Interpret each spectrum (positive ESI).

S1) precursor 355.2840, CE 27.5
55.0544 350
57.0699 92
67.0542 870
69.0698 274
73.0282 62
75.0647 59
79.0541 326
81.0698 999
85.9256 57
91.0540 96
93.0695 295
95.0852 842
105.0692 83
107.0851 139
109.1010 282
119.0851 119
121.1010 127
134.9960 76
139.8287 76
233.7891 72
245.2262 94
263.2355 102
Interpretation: Ion C21H39O4+, likely [M+H]+ of C21H38O4; structure open. Confidence 0.95.
Annotated peaks: 55.0544 = C4H7+; 57.0699 = C4H9+; 67.0542 = C5H7+; 69.0698 = C5H9+; 73.0282 = C3H5O2+; 79.0541 = C6H7+; 81.0698 = C6H9+; 91.0540 = C7H7+; 93.0695 = C7H9+; 95.0852 = C7H11+; 105.0692 = C8H9+; 107.0851 = C8H11+; 109.1010 = C8H13+; 119.0851 = C9H11+; 121.1010 = C9H13+; 245.2262 = C18H29+

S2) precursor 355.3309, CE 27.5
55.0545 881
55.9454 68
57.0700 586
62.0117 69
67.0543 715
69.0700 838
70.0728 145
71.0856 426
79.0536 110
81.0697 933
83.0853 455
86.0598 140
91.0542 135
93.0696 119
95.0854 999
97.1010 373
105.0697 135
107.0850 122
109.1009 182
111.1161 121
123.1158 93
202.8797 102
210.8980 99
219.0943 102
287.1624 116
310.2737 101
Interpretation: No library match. Tentative formulas, best first: C21H43N2O2+ (88% of fragment height). Mass differences fit C2H7N to 310.2737. Low-mass fragments fit 109.1009 C8H13+, 107.0850 C8H11+, 105.0697 C8H9+, 97.1010 C7H13+, 95.0854 C7H11+, 93.0696 C7H9+, 91.0542 C7H7+, 86.0598 C4H8NO+, 83.0853 C6H11+, 81.0697 C6H9+, 79.0536 C6H7+, 71.0856 C5H11+, 69.0700 C5H9+, 67.0543 C5H7+, 57.0700 C4H9+, 55.0545 C4H7+.

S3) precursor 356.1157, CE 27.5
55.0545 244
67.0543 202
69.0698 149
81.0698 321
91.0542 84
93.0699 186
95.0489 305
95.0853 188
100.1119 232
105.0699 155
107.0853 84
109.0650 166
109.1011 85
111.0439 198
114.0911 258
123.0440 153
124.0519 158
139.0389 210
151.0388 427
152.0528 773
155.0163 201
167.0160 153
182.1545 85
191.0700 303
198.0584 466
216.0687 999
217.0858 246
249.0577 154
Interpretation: Ion C16H22NO6S+, likely [M+H]+ of C16H21NO6S; structure open. Confidence 0.75.
Annotated peaks: 55.0545 = C4H7+; 67.0543 = C5H7+; 69.0698 = C5H9+; 81.0698 = C6H9+; 91.0542 = C7H7+; 93.0699 = C7H9+; 95.0489 = C6H7O+; 95.0853 = C7H11+; 100.1119 = C6H14N+; 105.0699 = C8H9+; 107.0853 = C8H11+; 109.0650 = C7H9O+; 109.1011 = C8H13+; 111.0439 = C6H7O2+; 114.0911 = C6H12NO+; 123.0440 = C7H7O2+; 124.0519 = C7H8O2+•; 139.0389 = C7H7O3+; 151.0388 = C8H7O3+; 152.0528 = C8H10NS+; 155.0163 = C7H7O2S+; 167.0160 = C8H7O2S+; 191.0700 = C11H11O3+; 198.0584 = C9H12NO2S+; 216.0687 = C9H14NO3S+; 217.0858 = C13H13O3+; 249.0577 = C13H13O3S+

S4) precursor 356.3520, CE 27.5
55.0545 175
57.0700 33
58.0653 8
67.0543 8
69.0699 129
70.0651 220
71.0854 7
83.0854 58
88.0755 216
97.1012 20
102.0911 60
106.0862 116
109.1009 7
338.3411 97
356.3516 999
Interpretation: [M+H]+ of C22H45NO2; probably n-oleyldiethanolamine, CCCCCCCCC=CCCCCCCCCN(CCO)CCO or a near isomer. Confidence 0.72.
Chance of each structure for C22H45NO2 [M+H]+: n-oleyldiethanolamine, CCCCCCCCC=CCCCCCCCCN(CCO)CCO: 72%; not listed: 28%
Annotated peaks: 55.0545 = C4H7+; 57.0700 = C4H9+; 69.0699 = C5H9+; 70.0651 = C4H8N+; 83.0854 = C6H11+; 88.0755 = C4H10NO+; 97.1012 = C7H13+; 102.0911 = C5H12NO+; 106.0862 = C4H12NO2+; 338.3411 = C22H44NO+ (H2O lost); 356.3516 = precursor

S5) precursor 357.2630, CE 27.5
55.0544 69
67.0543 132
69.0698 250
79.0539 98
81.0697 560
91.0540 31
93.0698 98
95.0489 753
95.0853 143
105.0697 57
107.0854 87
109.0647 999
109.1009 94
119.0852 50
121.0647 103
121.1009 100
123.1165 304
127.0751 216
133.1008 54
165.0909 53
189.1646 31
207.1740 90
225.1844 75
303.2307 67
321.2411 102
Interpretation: Ion C20H37O5+, likely [M+H]+ of C20H36O5; structure open. Likely class: Prenol lipids. Confidence 0.81.
Annotated peaks: 55.0544 = C4H7+; 67.0543 = C5H7+; 69.0698 = C5H9+; 79.0539 = C6H7+; 81.0697 = C6H9+; 93.0698 = C7H9+; 95.0489 = C6H7O+; 95.0853 = C7H11+; 105.0697 = C8H9+; 107.0854 = C8H11+; 109.0647 = C7H9O+; 109.1009 = C8H13+; 119.0852 = C9H11+; 121.0647 = C8H9O+; 121.1009 = C9H13+; 123.1165 = C9H15+; 127.0751 = C7H11O2+; 133.1008 = C10H13+; 165.0909 = C10H13O2+; 207.1740 = C14H23O+; 225.1844 = C14H25O2+; 303.2307 = C20H31O2+ (3 H2O lost); 321.2411 = C20H33O3+ (2 H2O lost)

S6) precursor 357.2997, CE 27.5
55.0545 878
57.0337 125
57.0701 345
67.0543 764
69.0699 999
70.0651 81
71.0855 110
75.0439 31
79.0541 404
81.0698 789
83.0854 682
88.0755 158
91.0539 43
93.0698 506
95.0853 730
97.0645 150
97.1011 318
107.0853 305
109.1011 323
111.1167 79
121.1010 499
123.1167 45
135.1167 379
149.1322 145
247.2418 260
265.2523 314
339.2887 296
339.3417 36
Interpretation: A weak lead: MG 18:1, C21H40O4, [M+H]+. Confidence 0.50.
Annotated peaks: 55.0545 = C4H7+; 57.0337 = C3H5O+; 57.0701 = C4H9+; 67.0543 = C5H7+; 69.0699 = C5H9+; 71.0855 = C5H11+; 79.0541 = C6H7+; 81.0698 = C6H9+; 83.0854 = C6H11+; 91.0539 = C7H7+; 93.0698 = C7H9+; 95.0853 = C7H11+; 97.0645 = C6H9O+; 97.1011 = C7H13+; 107.0853 = C8H11+; 109.1011 = C8H13+; 111.1167 = C8H15+; 121.1010 = C9H13+; 123.1167 = C9H15+; 135.1167 = C10H15+; 149.1322 = C11H17+; 247.2418 = C18H31+; 265.2523 = C18H33O+ (C3H8O3 lost); 339.2887 = C21H39O3+ (H2O lost)

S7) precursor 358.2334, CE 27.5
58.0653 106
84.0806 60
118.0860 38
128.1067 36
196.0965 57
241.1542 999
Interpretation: Ion formula probably C17H32N3O5+. Confidence 0.88.
Chance of each structure: COCCNC(=O)CC1CC2OC(CNC3CCNCC3)C(O)C2O1 as [M+H]+: 9%; COC(=O)C(=CC(C)C)NC(=O)C1CCCN1C(=O)OC(C)(C)C as [M+NH4]+: 4%; not listed: 87%
Annotated peaks: 58.0653 = C3H8N+; 84.0806 = C5H10N+; 196.0965 = C10H14NO3+; 241.1542 = C12H21N2O3+

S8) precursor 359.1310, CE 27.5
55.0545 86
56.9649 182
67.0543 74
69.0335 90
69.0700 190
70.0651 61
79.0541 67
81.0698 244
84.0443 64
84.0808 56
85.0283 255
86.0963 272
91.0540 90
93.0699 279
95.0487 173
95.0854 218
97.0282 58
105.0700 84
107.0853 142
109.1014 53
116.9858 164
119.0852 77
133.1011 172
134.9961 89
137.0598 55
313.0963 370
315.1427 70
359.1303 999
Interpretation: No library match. Formula: undetermined. Low-mass fragments fit 137.0598 C8H9O2+, 133.1011 C10H13+, 119.0852 C9H11+, 109.1014 C8H13+, 107.0853 C8H11+, 105.0700 C8H9+, 97.0282 C5H5O2+, 95.0854 C7H11+, 95.0487 C6H7O+, 93.0699 C7H9+, 91.0540 C7H7+, 86.0963 C5H12N+, 85.0283 C4H5O2+, 84.0808 C5H10N+, 84.0443 C4H6NO+, 81.0698 C6H9+, 79.0541 C6H7+, 70.0651 C4H8N+, 69.0700 C5H9+, 69.0335 C4H5O+, 67.0543 C5H7+, 55.0545 C4H7+. Possible markers: 91.0540 (benzyl or tropylium), 86.0963 (leucine or isoleucine immonium), 84.0808 (lysine or pipecolate immonium).

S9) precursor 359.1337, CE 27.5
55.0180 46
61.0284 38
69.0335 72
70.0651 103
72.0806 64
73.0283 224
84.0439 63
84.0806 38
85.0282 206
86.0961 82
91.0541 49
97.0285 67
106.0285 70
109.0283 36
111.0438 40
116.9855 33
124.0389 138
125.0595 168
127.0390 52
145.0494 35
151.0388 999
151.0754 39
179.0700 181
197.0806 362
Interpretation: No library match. Formula: undetermined. Mass differences fit C6H10O5 to 197.0806, C6H12O6 to 179.0700. Low-mass fragments fit 127.0390 C6H7O3+, 125.0595 C7H9O2+, 124.0389 C6H6NO2+, 97.0285 C5H5O2+, 86.0961 C5H12N+, 85.0282 C4H5O2+, 84.0439 C4H6NO+, 73.0283 C3H5O2+, 72.0806 C4H10N+, 70.0651 C4H8N+, 69.0335 C4H5O+.

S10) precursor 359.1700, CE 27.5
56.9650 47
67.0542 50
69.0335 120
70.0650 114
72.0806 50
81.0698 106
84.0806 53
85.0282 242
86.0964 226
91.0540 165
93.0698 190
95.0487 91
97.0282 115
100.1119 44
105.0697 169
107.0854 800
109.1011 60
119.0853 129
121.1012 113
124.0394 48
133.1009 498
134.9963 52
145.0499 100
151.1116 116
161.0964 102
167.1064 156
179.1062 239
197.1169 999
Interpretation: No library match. Formula: undetermined. Mass differences fit C6H10O5 to 197.1169, C6H12O6 to 179.1062. Low-mass fragments fit 151.1116 C10H15O+, 133.1009 C10H13+, 121.1012 C9H13+, 119.0853 C9H11+, 109.1011 C8H13+, 107.0854 C8H11+, 105.0697 C8H9+, 97.0282 C5H5O2+, 95.0487 C6H7O+, 93.0698 C7H9+, 91.0540 C7H7+, 86.0964 C5H12N+, 85.0282 C4H5O2+, 84.0806 C5H10N+, 81.0698 C6H9+, 70.0650 C4H8N+, 69.0335 C4H5O+. Possible markers: 91.0540 (benzyl or tropylium), 86.0964 (leucine or isoleucine immonium).

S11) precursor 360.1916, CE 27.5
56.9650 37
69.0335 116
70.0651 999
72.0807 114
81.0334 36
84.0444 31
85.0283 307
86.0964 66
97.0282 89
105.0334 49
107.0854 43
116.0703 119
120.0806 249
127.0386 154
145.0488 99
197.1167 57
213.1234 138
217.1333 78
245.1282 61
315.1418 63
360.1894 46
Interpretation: [M+H]+ of C19H25N3O4; probably Phe-Pro-Pro, NC(Cc1ccccc1)C(=O)N1CCCC1C(=O)N1CCCC1C(=O)O or a near isomer. Confidence 0.74.
Chance of each structure for C19H25N3O4 [M+H]+: Phe-Pro-Pro, NC(Cc1ccccc1)C(=O)N1CCCC1C(=O)N1CCCC1C(=O)O: 74%; Pro-Phe-Pro, O=C(NC(Cc1ccccc1)C(=O)N1CCCC1C(=O)O)C1CCCN1: 10%; not listed: 16%
Annotated peaks: 69.0335 = C4H5O+; 70.0651 = C4H8N+; 72.0807 = C4H10N+; 85.0283 = C4H5O2+; 86.0964 = C5H12N+; 97.0282 = C5H5O2+; 105.0334 = C7H5O+; 107.0854 = C8H11+; 116.0703 = C5H10NO2+; 120.0806 = C8H10N+; 127.0386 = C6H7O3+; 145.0488 = C6H9O4+; 197.1167 = C11H17O3+; 213.1234 = C10H17N2O3+; 217.1333 = C13H17N2O+; 245.1282 = C14H17N2O2+; 360.1894 = precursor

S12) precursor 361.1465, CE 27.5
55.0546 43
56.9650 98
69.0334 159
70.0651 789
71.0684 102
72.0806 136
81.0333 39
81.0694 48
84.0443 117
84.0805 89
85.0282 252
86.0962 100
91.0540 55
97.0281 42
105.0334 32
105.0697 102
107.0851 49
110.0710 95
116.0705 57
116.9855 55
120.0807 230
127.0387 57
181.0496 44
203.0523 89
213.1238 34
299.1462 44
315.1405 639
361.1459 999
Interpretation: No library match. Tentative formulas, best first: C12H21N6O7+ (88% of fragment height). Mass differences fit CH2O2 to 315.1405. Low-mass fragments fit 127.0387 C6H7O3+, 120.0807 C8H10N+, 116.0705 C5H10NO2+, 110.0710 C5H8N3+, 107.0851 C8H11+, 105.0697 C8H9+, 97.0281 C5H5O2+, 91.0540 C7H7+, 86.0962 C5H12N+, 85.0282 C4H5O2+, 84.0805 C5H10N+, 84.0443 C4H6NO+, 81.0694 C6H9+, 72.0806 C4H10N+, 70.0651 C4H8N+, 69.0334 C4H5O+, 55.0546 C4H7+. Possible markers: 120.0807 (phenylalanine immonium), 70.0651 (proline immonium).

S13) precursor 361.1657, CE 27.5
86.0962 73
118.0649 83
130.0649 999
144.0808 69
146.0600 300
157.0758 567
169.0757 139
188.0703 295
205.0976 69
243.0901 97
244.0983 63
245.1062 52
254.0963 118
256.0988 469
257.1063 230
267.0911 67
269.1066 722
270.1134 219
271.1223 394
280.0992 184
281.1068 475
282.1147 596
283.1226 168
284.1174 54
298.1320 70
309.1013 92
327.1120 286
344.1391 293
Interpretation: Ion C21H21N4O2+, likely [M+H]+ of C21H20N4O2; structure open. Confidence 0.74.
Annotated peaks: 86.0962 = C5H12N+; 118.0649 = C8H8N+; 130.0649 = C9H8N+; 144.0808 = C10H10N+; 146.0600 = C9H8NO+; 157.0758 = C10H9N2+; 169.0757 = C11H9N2+; 188.0703 = C11H10NO2+; 205.0976 = C11H13N2O2+; 245.1062 = C17H13N2+; 254.0963 = C19H12N+; 256.0988 = C18H12N2+•; 257.1063 = C18H13N2+; 267.0911 = C19H11N2+ (C2H10N2O2 lost); 269.1066 = C19H13N2+ (C2H8N2O2 lost); 271.1223 = C19H15N2+ (C2H6N2O2 lost); 280.0992 = C20H12N2+•; 281.1068 = C20H13N2+ (CH8N2O2 lost); 282.1147 = C20H14N2+•; 283.1226 = C20H15N2+ (CH6N2O2 lost); 344.1391 = C21H18N3O2+ (NH3 lost)

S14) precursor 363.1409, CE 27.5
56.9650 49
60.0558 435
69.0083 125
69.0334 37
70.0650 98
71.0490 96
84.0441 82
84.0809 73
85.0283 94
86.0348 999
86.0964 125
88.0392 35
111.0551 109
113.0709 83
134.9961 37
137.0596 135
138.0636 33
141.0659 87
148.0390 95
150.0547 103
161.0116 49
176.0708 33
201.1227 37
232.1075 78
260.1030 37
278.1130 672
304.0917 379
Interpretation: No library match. Tentative formulas, best first: C15H19N6O5+ (94% of fragment height). Low-mass fragments fit 141.0659 C6H9N2O2+, 137.0596 C8H9O2+, 113.0709 C5H9N2O+, 111.0551 C5H7N2O+, 86.0964 C5H12N+, 85.0283 C4H5O2+, 84.0809 C5H10N+, 84.0441 C4H6NO+, 71.0490 C4H7O+, 70.0650 C4H8N+, 69.0083 C2HN2O+.

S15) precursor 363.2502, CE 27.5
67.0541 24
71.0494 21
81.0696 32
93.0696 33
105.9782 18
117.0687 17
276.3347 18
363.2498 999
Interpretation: Ion formula probably C20H36NaO4+. Confidence 0.82.
Annotated peaks: 67.0541 = C5H7+; 71.0494 = C4H7O+; 81.0696 = C6H9+; 93.0696 = C7H9+; 117.0687 = C9H9+; 363.2498 = precursor

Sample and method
Source given for the study: Triticum aestivum
Instrument: Q Exactive
Title: Reference metabolome of Triticum aestivum, several tissues, redundant spectra removed
